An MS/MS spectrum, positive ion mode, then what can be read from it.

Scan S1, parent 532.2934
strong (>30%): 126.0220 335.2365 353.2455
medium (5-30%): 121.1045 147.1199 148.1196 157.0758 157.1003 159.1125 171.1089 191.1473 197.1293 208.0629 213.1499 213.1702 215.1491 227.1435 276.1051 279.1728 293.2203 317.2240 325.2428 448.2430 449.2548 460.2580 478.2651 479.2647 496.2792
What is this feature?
C26H46NO8S+; most likely C26H45NO8S as [M+H]+. No structure assigned. Likely class: Steroids and steroid derivatives. A better scan would help confirm this. RT 223 s.

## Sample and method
Organism: Mus musculus
Mass spectrometer: maXis
Study design: Blood samples from antibiotic-treated mice were profiled by mass spectrometry.
Sample metadata: material: blood; method: maXis qTOF
Study: Antibiotic Mice blood 2.11.19
